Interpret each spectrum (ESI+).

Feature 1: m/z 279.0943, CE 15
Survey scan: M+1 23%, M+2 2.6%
strong (>30%): 201.0479 [C12H10OP+ (C6H6 lost)] 202.0514 279.0956
medium (5-30%): 130.0744 154.0806 161.1061 173.0542 183.0367 265.1519
weak (<5%): 110.0855 139.1098 171.0337
ID: [M+H]+ of C18H15OP; best candidate, uncertain: Triphenylphosphine oxide, O=P(c1ccccc1)(c1ccccc1)c1ccccc1. Class: Benzene and substituted derivatives. tR 10.9 min.
Structure candidates for C18H15OP [M+H]+, most likely first: 70% Triphenylphosphine oxide, O=P(c1ccccc1)(c1ccccc1)c1ccccc1; 30% not listed

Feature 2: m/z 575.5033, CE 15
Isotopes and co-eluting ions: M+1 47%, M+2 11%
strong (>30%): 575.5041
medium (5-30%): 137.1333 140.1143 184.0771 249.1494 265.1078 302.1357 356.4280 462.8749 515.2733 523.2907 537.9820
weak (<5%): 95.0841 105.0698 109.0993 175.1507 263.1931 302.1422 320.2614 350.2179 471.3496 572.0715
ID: No formula scored well. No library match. tR 10.9 min.

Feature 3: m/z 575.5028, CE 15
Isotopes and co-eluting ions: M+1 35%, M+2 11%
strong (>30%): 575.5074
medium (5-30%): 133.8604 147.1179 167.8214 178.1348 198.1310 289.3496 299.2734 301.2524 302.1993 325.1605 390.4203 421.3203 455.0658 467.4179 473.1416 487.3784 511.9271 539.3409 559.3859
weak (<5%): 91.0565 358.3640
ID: No formula scored well. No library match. tR 10.9 min.

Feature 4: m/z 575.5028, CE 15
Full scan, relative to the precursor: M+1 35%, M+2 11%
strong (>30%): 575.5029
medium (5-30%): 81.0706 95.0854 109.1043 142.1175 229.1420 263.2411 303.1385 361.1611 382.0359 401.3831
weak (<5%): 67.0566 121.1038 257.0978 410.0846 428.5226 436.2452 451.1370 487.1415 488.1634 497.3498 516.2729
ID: Ion formula probably C37H67O4+. This spectrum alone may not be enough to confirm it. tR 10.9 min.

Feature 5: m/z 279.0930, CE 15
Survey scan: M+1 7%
strong (>30%): 201.0472 [C12H10OP+ (C6H6 lost)] 279.0941 [C18H16OP+ (precursor)]
medium (5-30%): 150.1034 151.1021 159.1179 171.0365 173.0535 183.0405 201.2012 202.0480
weak (<5%): 115.0559 120.0689 124.1104 128.0766 133.0221 141.0109 141.0701 183.0328 201.0798 201.2066 223.0644
ID: [M+H]+ of C18H15OP; best candidate, uncertain: Triphenylphosphine oxide, O=P(c1ccccc1)(c1ccccc1)c1ccccc1. Class: Benzene and substituted derivatives. This scan alone may not settle the call. tR 11.0 min.
Structure candidates for C18H15OP [M+H]+, most likely first: 58% Triphenylphosphine oxide, O=P(c1ccccc1)(c1ccccc1)c1ccccc1; 42% not listed

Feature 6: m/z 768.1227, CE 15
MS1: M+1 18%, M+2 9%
strong (>30%): 261.1276 428.0395 768.1255 [C21H37N7O16P3S+ (precursor)]
medium (5-30%): 136.0630 159.0593 [C6H11N2OS+] 184.0987 243.1115 262.1280 297.9055 312.0522 337.1689 342.8831 428.0265 455.9689 480.8404 506.3918 511.2783 579.7011 601.7852 667.6189 669.3489 768.1128 [C21H37N7O16P3S+ (precursor)]
ID: [M+H]+ of C21H36N7O16P3S, probably Coenzyme a, CC(C)(COP(=O)(O)OP(=O)(O)OCC1OC(n2cnc3c(N)ncnc32)C(O)C1OP(=O)(O)O)C(O)C(=O)NCCC(=O)NCCS. Class: Purine nucleotides. tR 11.0 min.
Structure candidates for C21H36N7O16P3S [M+H]+, most likely first: 78% Coenzyme a, CC(C)(COP(=O)(O)OP(=O)(O)OCC1OC(n2cnc3c(N)ncnc32)C(O)C1OP(=O)(O)O)C(O)C(=O)NCCC(=O)NCCS; 9% CC(C)(COP(=O)(O)OP(=O)(O)OCC1OC(n2cnc3c(N)ncnc32)C(OP(=O)(O)O)C1O)C(O)C(=O)NCCC(=O)NCCS; 5% CC(C)(CC(O)C(=O)NCCC(=O)NCCS)OP(=O)(O)OP(=O)(O)OCC1OC(n2cnc3c(N)ncnc32)C(O)C1OP(=O)(O)O; 8% not listed

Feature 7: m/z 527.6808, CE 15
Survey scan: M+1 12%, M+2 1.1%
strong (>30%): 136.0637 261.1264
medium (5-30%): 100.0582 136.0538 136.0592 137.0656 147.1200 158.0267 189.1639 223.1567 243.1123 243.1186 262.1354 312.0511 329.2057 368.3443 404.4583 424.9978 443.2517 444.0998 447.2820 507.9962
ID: No formula scored well. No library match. tR 11.0 min.

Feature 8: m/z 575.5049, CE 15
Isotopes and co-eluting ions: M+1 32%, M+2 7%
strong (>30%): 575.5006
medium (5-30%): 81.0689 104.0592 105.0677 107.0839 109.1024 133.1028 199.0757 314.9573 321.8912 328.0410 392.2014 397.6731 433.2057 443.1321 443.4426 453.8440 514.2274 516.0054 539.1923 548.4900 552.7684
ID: Precursor loses HCN to 548.4900. No formula scored well. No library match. tR 11.0 min.

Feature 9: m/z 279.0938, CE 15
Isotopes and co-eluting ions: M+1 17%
strong (>30%): 201.0472 [C12H10OP+ (piece *P(=O)(c1ccccc1)c1ccccc1)] 279.0934 [C18H16OP+ (precursor)]
medium (5-30%): 135.1176 147.0381 149.0222 154.0772 159.0736 171.0374 173.0518 173.0564 183.0379 184.0983 185.0430 200.1295 202.0503 237.9293 262.1464
weak (<5%): 95.0505 98.9757 170.0979 176.8397 201.1760
ID: C18H15OP, seen as [M+H]+; assigned to Triphenylphosphine oxide, O=P(c1ccccc1)(c1ccccc1)c1ccccc1. This scan alone may not settle the call. tR 11.0 min.
Structure candidates for C18H15OP [M+H]+, most likely first: 93% Triphenylphosphine oxide, O=P(c1ccccc1)(c1ccccc1)c1ccccc1; 7% not listed

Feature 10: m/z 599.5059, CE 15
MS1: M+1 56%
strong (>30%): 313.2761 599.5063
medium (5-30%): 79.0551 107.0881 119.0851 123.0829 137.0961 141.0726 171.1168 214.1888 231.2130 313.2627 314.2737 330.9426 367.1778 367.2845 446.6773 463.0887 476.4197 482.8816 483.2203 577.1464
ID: No formula scored well. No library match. tR 11.0 min.

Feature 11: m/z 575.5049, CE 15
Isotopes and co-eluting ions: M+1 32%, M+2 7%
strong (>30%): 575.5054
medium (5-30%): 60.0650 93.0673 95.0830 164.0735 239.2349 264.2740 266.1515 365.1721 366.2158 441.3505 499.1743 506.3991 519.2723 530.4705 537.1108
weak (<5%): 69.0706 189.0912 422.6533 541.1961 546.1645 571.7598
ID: No formula scored well. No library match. tR 11.0 min.

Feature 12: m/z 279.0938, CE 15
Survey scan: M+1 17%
strong (>30%): 201.0467 [C12H10OP+ (C6H6 lost)] 279.0955
medium (5-30%): 154.0772 171.0345 202.0540 221.1917
weak (<5%): 129.0665 203.1275 237.1240 267.1250
ID: [M+H]+ of C18H15OP; best candidate, uncertain: Triphenylphosphine oxide, O=P(c1ccccc1)(c1ccccc1)c1ccccc1. Class: Benzene and substituted derivatives. tR 11.0 min.
Structure candidates for C18H15OP [M+H]+, most likely first: 69% Triphenylphosphine oxide, O=P(c1ccccc1)(c1ccccc1)c1ccccc1; 31% not listed

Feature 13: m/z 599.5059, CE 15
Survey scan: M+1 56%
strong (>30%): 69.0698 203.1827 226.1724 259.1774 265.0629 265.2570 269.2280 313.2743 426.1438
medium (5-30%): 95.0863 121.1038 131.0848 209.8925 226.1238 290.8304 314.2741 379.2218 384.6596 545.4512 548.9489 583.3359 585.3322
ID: No formula scored well. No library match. tR 11.0 min.

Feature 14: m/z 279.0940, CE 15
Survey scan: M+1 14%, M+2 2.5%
strong (>30%): 201.0464 [C12H10OP+ (C6H6 lost)] 202.0502 279.0934 [C18H16OP+ (precursor)]
medium (5-30%): 133.0197 168.1069 171.0356 173.0513 183.0388 201.0399 205.0976 219.0560 265.0723
weak (<5%): 107.0851 115.0528 128.0639 166.1064 199.1169 202.1536 202.8938 203.0501 210.1234 213.8738
ID: [M+H]+ of C18H15OP; best candidate, uncertain: Triphenylphosphine oxide, O=P(c1ccccc1)(c1ccccc1)c1ccccc1. This scan alone may not settle the call. tR 11.1 min.
Structure candidates for C18H15OP [M+H]+, most likely first: 67% Triphenylphosphine oxide, O=P(c1ccccc1)(c1ccccc1)c1ccccc1; 33% not listed

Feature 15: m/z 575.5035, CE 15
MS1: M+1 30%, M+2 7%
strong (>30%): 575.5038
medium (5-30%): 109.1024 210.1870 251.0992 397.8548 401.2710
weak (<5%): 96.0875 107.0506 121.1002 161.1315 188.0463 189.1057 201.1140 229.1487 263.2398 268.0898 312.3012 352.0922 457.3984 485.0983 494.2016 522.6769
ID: No formula scored well. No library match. tR 11.1 min.

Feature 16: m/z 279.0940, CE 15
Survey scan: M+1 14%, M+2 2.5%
strong (>30%): 201.0478 [C12H10OP+ (C6H6 lost)]
medium (5-30%): 77.0387 171.0367 173.0503 174.0570 202.0507
weak (<5%): 81.0707 145.0386 151.1114 154.0767 191.0517 221.0899
ID: [M+H]+ of C18H15OP; best candidate, uncertain: Triphenylphosphine oxide, O=P(c1ccccc1)(c1ccccc1)c1ccccc1. Class: Benzene and substituted derivatives. tR 11.1 min.
Structure candidates for C18H15OP [M+H]+, most likely first: 69% Triphenylphosphine oxide, O=P(c1ccccc1)(c1ccccc1)c1ccccc1; 31% not listed

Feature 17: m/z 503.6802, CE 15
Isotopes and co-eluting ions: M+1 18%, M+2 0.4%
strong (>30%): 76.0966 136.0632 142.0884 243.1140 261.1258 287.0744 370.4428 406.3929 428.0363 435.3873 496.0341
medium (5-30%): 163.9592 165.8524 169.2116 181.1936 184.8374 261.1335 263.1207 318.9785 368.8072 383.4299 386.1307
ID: Reads as multiply charged ion. Another ion of the same compound would help confirm this. tR 11.1 min.

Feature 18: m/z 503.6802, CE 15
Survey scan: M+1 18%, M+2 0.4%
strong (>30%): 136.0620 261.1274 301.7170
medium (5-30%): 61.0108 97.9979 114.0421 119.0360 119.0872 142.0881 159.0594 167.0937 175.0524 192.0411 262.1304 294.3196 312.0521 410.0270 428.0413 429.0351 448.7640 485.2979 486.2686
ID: Reads as multiply charged ion. Another ion of the same compound would help confirm this. tR 11.1 min.

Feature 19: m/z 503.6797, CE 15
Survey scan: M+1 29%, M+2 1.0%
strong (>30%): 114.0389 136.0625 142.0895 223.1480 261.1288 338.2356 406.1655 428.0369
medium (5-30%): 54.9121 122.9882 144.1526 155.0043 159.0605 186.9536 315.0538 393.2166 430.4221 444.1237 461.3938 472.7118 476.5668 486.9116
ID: Reads as multiply charged ion. Another ion of the same compound would help confirm this. tR 11.1 min.

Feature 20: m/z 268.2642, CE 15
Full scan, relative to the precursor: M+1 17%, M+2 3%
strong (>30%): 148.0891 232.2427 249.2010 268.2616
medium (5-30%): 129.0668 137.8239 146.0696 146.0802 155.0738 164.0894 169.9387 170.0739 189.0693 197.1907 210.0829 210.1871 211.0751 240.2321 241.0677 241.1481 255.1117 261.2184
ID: Precursor loses C2H4 to 240.2321, 2 H2O to 232.2427. No formula scored well. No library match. tR 11.1 min.

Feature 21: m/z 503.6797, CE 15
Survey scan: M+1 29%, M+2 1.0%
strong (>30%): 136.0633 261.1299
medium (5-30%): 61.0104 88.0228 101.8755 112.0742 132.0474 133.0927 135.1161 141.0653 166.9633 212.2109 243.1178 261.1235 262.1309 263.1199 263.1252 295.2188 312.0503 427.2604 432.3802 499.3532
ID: Reads as multiply charged ion. Another ion of the same compound would help confirm this. tR 11.1 min.

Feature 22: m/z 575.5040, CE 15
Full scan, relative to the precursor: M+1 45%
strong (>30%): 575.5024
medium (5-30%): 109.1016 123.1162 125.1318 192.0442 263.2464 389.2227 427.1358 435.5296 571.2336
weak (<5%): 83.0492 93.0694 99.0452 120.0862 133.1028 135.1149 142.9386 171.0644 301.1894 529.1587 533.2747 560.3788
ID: No formula scored well. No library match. tR 11.1 min.

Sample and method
Acquired on: Waters SYNAPT G2-S
